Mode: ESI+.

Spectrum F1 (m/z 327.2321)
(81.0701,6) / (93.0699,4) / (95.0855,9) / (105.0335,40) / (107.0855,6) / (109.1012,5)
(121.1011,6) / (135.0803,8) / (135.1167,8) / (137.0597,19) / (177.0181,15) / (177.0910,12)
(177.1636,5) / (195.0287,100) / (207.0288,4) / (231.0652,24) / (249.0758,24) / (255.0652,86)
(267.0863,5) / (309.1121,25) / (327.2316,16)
The ion is C22H31O2+. Much of the strong signal is not assigned to this ion. Elutes at 377 s.

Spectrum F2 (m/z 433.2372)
(69.0702,7) (C5H9+) / (81.0700,6) (C6H9+) / (93.0699,5) (C7H9+) / (95.0855,5) (C7H11+) / (105.0335,62) (C7H5O+) / (107.0855,7) (C8H11+)
(109.1011,7) (C8H13+) / (123.1169,9) (C9H15+) / (135.1168,6) / (149.1327,6) (C11H17+) / (169.0131,8) / (177.0179,9) (C9H5O4+)
(195.0287,55) / (229.0494,10) (C13H9O4+) / (231.0652,17) (C13H11O4+) / (231.1382,7) (C15H19O2+) / (243.0655,9) (C14H11O4+) / (249.0756,12)
(255.0652,94) (C15H11O4+) / (295.0965,10) (C18H15O4+) / (299.1281,6) (C18H19O4+) / (309.1121,69) (C19H17O4+) / (311.1277,60) (C19H19O4+) / (321.1122,12) (C20H17O4+)
(359.1640,15) (C24H23O3+) / (365.1748,21) (C23H25O4+) / (377.1747,100) (C24H25O4+) / (433.2372,58) (C28H33O4+ (precursor))
Ion formula probably C28H33O4+. Elutes at 378 s.

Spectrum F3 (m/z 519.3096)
(69.0703,4) (C5H9+) / (81.0701,6) (C6H9+) / (95.0855,7) (C7H11+) / (105.0335,100) (C7H5O+) / (195.0289,6) (C9H7O5+) / (219.1018,4) (C13H15O3+)
(255.0651,11) (C15H11O4+) / (285.1485,4) (C18H21O3+) / (309.1120,5) (C19H17O4+) / (311.1269,11) (C19H19O4+) / (341.2113,10) (C22H29O3+) / (365.1743,4) (C23H25O4+)
(377.1748,9) (C24H25O4+) / (445.2371,14) (C29H33O4+)
C33H43O5+; most likely C33H42O5 as [M+H]+. No structure assigned. Elutes at 378 s.

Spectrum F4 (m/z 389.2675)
(81.0701,13) (C6H9+) / (93.0699,7) (C7H9+) / (95.0856,12) (C7H11+) / (99.0440,4) (C5H7O2+) / (105.0699,8) (C8H9+) / (107.0855,12) (C8H11+)
(109.1012,10) (C8H13+) / (111.0804,4) (C7H11O+) / (119.0855,10) (C9H11+) / (121.1012,13) / (123.1168,5) (C9H15+) / (125.0961,4) (C8H13O+)
(133.1011,8) / (135.1168,7) / (145.1012,6) (C11H13+) / (147.1169,11) (C11H15+) / (149.1325,17) (C11H17+) / (159.1169,12) (C12H15+)
(161.1325,11) (C12H17+) / (163.1482,7) (C12H19+) / (173.1324,7) (C13H17+) / (187.1480,7) (C14H19+) / (189.1638,13) (C14H21+) / (203.1795,9) (C15H23+)
(215.1797,7) (C16H23+) / (265.1071,4) / (329.2475,8) (C22H33O2+) / (389.2666,100) (C24H37O4+ (precursor))
Ion formula probably C24H37O4+. Elutes at 379 s.

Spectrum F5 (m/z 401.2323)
(69.0702,8) (C5H9+) / (71.0495,10) (C4H7O+) / (81.0700,23) (C6H9+) / (85.0649,100) (C5H9O+) / (93.0699,14) (C7H9+) / (95.0856,41) (C7H11+)
(97.0648,7) (C6H9O+) / (107.0855,29) (C8H11+) / (109.1012,26) (C8H13+) / (119.0855,12) (C9H11+) / (121.1012,28) / (123.1168,11) (C9H15+)
(133.1012,11) / (135.1168,19) / (147.1168,11) (C11H15+) / (149.1325,21) (C11H17+) / (153.0546,20) (C8H9O3+) / (159.1168,7) (C12H15+)
(161.1325,16) (C12H17+) / (163.1482,25) (C12H19+) / (175.1483,9) (C13H19+) / (177.1637,14) (C13H21+) / (187.1481,7) (C14H19+) / (189.1638,9) (C14H21+)
(203.1796,6) (C15H23+) / (205.1587,12) (C14H21O+) / (207.1746,7) (C14H23O+) / (383.3311,16)
C24H33O5+; most likely C24H32O5 as [M+H]+. No structure assigned. Elutes at 379 s.

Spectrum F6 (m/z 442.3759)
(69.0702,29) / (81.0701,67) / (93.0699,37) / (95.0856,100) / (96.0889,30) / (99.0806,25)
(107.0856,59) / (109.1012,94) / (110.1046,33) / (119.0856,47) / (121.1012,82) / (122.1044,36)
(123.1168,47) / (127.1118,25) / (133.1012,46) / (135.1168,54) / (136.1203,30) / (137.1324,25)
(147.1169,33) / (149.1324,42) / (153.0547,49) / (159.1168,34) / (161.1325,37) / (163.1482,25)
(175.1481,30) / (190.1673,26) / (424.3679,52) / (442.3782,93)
The ion is C30H49O2+. The selected precursor is its M+1 isotope peak. Elutes at 380 s.

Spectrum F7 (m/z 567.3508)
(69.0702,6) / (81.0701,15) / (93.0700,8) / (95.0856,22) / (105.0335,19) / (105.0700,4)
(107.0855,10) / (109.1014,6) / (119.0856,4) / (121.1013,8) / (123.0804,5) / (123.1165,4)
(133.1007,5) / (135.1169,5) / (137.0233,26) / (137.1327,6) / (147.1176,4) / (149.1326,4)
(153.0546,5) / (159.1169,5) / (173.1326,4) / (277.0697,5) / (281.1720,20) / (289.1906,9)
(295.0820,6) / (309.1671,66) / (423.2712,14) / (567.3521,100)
Fragments with one fitting formula: 173.1326 C13H17+, 159.1169 C12H15+, 153.0546 C8H9O3+, 149.1326 C11H17+, 137.1327 C10H17+, 123.1165 C9H15+, 123.0804 C8H11O+, 119.0856 C9H11+, 109.1014 C8H13+, 107.0855 C8H11+, 105.0700 C8H9+, 95.0856 C7H11+, 93.0700 C7H9+, 81.0701 C6H9+, 69.0702 C5H9+. Ranked ion formulas (unconfirmed): C29H52NaO9+ (score 0.17, explains 92%). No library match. Elutes at 381 s.

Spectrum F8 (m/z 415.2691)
(67.0546,18) (C5H7+) / (69.0702,6) (C5H9+) / (81.0701,18) (C6H9+) / (91.0543,5) (C7H7+) / (93.0700,9) (C7H9+) / (95.0855,7) (C7H11+)
(105.0699,9) (C8H9+) / (107.0855,18) (C8H11+) / (109.1012,100) (C8H13+) / (121.1011,4) / (123.1169,30) (C9H15+) / (127.1118,56) (C8H15O+)
(133.1012,41) / (151.1118,33) (C10H15O+) / (169.1223,36) (C10H17O2+)
C22H39O7+; most likely C22H38O7 as [M+H]+. No structure assigned. Elutes at 384 s.
Chance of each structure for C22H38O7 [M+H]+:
- CCCCCC1CC(O)CC(=O)OC(CCCCC)CC(OC(C)=O)CC(=O)O1 (in silico), p=16%
- other, p=84%

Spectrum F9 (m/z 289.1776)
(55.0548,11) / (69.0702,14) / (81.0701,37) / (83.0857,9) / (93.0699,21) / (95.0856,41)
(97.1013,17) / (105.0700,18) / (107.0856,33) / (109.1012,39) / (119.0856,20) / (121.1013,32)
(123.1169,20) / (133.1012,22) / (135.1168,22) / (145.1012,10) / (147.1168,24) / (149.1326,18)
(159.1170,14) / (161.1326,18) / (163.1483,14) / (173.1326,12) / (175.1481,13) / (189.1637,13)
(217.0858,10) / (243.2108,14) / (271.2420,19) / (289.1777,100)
Fragments with one fitting formula: 163.1483 C12H19+, 161.1326 C12H17+, 149.1326 C11H17+, 147.1168 C11H15+, 123.1169 C9H15+, 119.0856 C9H11+, 109.1012 C8H13+, 107.0856 C8H11+, 105.0700 C8H9+, 97.1013 C7H13+, 95.0856 C7H11+, 93.0699 C7H9+, 83.0857 C6H11+, 81.0701 C6H9+, 69.0702 C5H9+. Formula: undetermined. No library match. Elutes at 384 s.

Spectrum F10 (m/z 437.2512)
(81.0700,2) (C6H9+) / (93.0699,1) (C7H9+) / (95.0856,3) (C7H11+) / (107.0856,2) (C8H11+) / (109.1013,3) (C8H13+) / (119.0855,2) (C9H11+)
(121.1012,3) / (123.1168,1) (C9H15+) / (133.1012,2) / (135.1169,2) / (145.1017,1) (C11H13+) / (147.1168,2) (C11H15+)
(159.1167,2) (C12H15+) / (161.1327,2) (C12H17+) / (163.0731,10) (C8H12NaO2+) / (173.1327,2) (C13H17+) / (175.1476,2) (C13H19+) / (187.1483,1) (C14H19+)
(191.1041,5) (C10H16NaO2+) / (199.1486,1) (C15H19+) / (251.0890,2) (C11H16NaO5+) / (269.1363,5) (C12H22NaO5+) / (297.1672,10) (C14H26NaO5+) / (321.1674,9) (C16H26NaO5+)
(355.2648,2) / (377.2304,4) (C20H34NaO5+) / (419.3314,2) / (437.2511,100) (C22H38NaO7+ (precursor))
Ion formula probably C22H38NaO7+. Elutes at 388 s.

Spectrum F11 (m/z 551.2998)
(69.0702,43) (C5H9+) / (81.0701,34) (C6H9+) / (93.0700,19) (C7H9+) / (95.0856,41) (C7H11+) / (105.0335,84) (C7H5O+) / (107.0855,20) (C8H11+)
(109.1011,10) (C8H13+) / (135.1166,18) / (137.0234,100) (C7H5O3+) / (137.1327,16) (C10H17+) / (195.0289,22) (C9H7O5+) / (217.0865,24) (C13H13O3+)
(231.0655,26) (C13H11O4+) / (233.0814,11) (C13H13O4+) / (235.0954,11) / (249.0758,44) (C13H13O5+) / (261.0735,18) / (267.0868,20) (C13H15O6+)
(273.1484,11) (C17H21O3+) / (313.2517,11) (C22H33O+) / (327.1209,11) / (341.1014,14) (C19H17O6+) / (343.1185,12) (C19H19O6+) / (357.2078,12)
(359.1128,51) (C19H19O7+) / (401.2668,43) / (459.2726,11) / (551.2990,51) (C33H43O7+ (precursor))
Ion formula probably C33H43O7+. Elutes at 388 s.

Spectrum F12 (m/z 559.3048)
(67.0546,16) (C5H7+) / (69.0702,5) (C5H9+) / (79.0544,5) (C6H7+) / (81.0701,11) (C6H9+) / (91.0543,8) (C7H7+) / (93.0699,20) (C7H9+)
(95.0855,4) (C7H11+) / (105.0335,19) (C7H5O+) / (105.0699,8) (C8H9+) / (107.0855,33) (C8H11+) / (109.1012,100) (C8H13+) / (118.0863,5)
(123.1168,10) (C9H15+) / (127.1117,79) (C8H15O+) / (133.1012,37) / (135.1168,7) / (151.1118,33) (C10H15O+) / (169.1223,24) (C10H17O2+)
(187.1329,16) (C10H19O3+) / (309.1119,17) (C19H17O4+) / (333.1094,5) (C19H18NaO4+) / (559.3034,6) (C33H44NaO6+ (precursor))
Ion formula probably C33H44NaO6+. This scan alone may not settle the call. Elutes at 389 s.

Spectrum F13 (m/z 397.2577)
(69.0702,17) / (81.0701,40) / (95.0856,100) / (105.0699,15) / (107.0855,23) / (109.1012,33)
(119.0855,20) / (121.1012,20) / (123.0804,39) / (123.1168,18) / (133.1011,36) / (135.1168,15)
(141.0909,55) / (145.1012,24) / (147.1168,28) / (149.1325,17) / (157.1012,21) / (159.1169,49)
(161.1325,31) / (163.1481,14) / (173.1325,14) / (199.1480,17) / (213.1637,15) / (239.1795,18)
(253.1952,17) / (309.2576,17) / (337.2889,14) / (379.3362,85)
Fragments with one fitting formula: 173.1325 C13H17+, 163.1481 C12H19+, 161.1325 C12H17+, 159.1169 C12H15+, 157.1012 C12H13+, 149.1325 C11H17+, 147.1168 C11H15+, 145.1012 C11H13+, 141.0909 C8H13O2+, 123.1168 C9H15+, 123.0804 C8H11O+, 119.0855 C9H11+, 109.1012 C8H13+, 107.0855 C8H11+, 105.0699 C8H9+, 95.0856 C7H11+, 81.0701 C6H9+, 69.0702 C5H9+. Formula: undetermined. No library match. Elutes at 390 s.

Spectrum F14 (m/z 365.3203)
(81.0701,22) (C6H9+) / (93.0699,11) (C7H9+) / (95.0855,35) (C7H11+) / (105.0335,19) / (105.0698,14) (C8H9+) / (107.0855,19) (C8H11+)
(109.1012,22) (C8H13+) / (119.0855,14) (C9H11+) / (121.1012,19) / (123.1168,19) (C9H15+) / (133.1011,11) / (135.1168,20)
(137.1325,16) (C10H17+) / (145.1012,13) (C11H13+) / (147.0441,11) / (147.1168,16) (C11H15+) / (149.1325,20) (C11H17+) / (159.1169,28) (C12H15+)
(161.1325,32) (C12H17+) / (173.1325,18) (C13H17+) / (185.1324,11) (C14H17+) / (187.1481,12) (C14H19+) / (201.1636,9) (C15H21+) / (213.1638,12) (C16H21+)
(215.1796,10) (C16H23+) / (227.1794,21) (C17H23+) / (241.1951,9) (C18H25+) / (365.3202,100) (C27H41+ (precursor))
Ion formula probably C27H41+. Elutes at 391 s.

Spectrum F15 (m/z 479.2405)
(105.0335,4) (C7H5O+) / (189.0157,100) (C8H6NaO4+) / (313.2136,13) (C19H30NaO2+) / (479.2387,39) (C27H36NaO6+ (precursor))
C27H36NaO6+; most likely C27H36O6 as [M+Na]+. No structure assigned. Elutes at 392 s.

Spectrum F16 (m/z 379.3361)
(69.0702,10) (C5H9+) / (81.0701,17) (C6H9+) / (95.0856,25) (C7H11+) / (105.0335,27) / (105.0699,10) (C8H9+) / (107.0856,13) (C8H11+)
(109.1012,17) (C8H13+) / (119.0855,11) (C9H11+) / (121.1011,15) / (123.1169,10) (C9H15+) / (127.0366,65) / (133.1012,23)
(135.1168,11) / (145.1012,13) (C11H13+) / (147.1168,22) (C11H15+) / (149.1326,10) (C11H17+) / (157.1013,20) (C12H13+) / (159.1169,28) (C12H15+)
(161.1325,19) (C12H17+) / (173.1324,11) (C13H17+) / (185.1324,12) (C14H17+) / (195.0289,29) / (199.1481,16) (C15H19+) / (213.1637,18) (C16H21+)
(255.0652,25) / (275.1985,13) / (309.2576,13) (C23H33+) / (379.3369,100) (C28H43+ (precursor))
The ion is C28H43+. Another ion of the same compound would help confirm this. Elutes at 392 s.

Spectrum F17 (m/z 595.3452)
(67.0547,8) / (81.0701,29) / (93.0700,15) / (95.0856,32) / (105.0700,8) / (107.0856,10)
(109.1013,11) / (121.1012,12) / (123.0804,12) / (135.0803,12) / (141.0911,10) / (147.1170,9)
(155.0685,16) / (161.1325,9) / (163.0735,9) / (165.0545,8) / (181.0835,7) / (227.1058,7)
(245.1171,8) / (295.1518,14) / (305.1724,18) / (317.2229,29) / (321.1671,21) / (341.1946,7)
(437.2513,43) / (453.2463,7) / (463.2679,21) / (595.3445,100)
Fragments with one fitting formula: 161.1325 C12H17+, 147.1170 C11H15+, 141.0911 C8H13O2+, 135.0803 C9H11O+, 123.0804 C8H11O+, 109.1013 C8H13+, 107.0856 C8H11+, 105.0700 C8H9+, 95.0856 C7H11+, 93.0700 C7H9+, 81.0701 C6H9+, 67.0547 C5H7+. Formula: undetermined. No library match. Elutes at 392 s.

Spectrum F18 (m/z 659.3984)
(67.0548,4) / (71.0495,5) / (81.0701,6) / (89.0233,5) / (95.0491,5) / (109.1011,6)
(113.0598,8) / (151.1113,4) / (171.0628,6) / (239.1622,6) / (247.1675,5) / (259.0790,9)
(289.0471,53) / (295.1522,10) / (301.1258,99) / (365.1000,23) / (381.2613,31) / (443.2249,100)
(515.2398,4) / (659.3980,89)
Fragments with one fitting formula: 113.0598 C6H9O2+, 109.1011 C8H13+, 81.0701 C6H9+, 71.0495 C4H7O+. Ranked ion formulas (unconfirmed): C32H60NaO12+ (score 0.29, explains 85%). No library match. Elutes at 393 s.

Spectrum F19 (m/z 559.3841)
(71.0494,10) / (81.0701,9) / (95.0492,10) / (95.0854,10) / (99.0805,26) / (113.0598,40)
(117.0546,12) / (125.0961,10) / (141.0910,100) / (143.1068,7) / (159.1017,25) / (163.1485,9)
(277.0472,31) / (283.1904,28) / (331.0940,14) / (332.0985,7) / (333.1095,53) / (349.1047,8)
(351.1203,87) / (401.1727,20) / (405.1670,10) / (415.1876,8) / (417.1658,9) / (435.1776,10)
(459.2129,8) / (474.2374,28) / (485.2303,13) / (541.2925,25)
Fragments with one fitting formula: 163.1485 C12H19+, 159.1017 C8H15O3+, 143.1068 C8H15O2+, 141.0910 C8H13O2+, 125.0961 C8H13O+, 117.0546 C5H9O3+, 113.0598 C6H9O2+, 99.0805 C6H11O+, 95.0854 C7H11+, 95.0492 C6H7O+, 81.0701 C6H9+, 71.0494 C4H7O+. Formula: undetermined. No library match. Elutes at 394 s.

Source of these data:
Source given for the study: environmental samples
Instrument: Q Exactive
Study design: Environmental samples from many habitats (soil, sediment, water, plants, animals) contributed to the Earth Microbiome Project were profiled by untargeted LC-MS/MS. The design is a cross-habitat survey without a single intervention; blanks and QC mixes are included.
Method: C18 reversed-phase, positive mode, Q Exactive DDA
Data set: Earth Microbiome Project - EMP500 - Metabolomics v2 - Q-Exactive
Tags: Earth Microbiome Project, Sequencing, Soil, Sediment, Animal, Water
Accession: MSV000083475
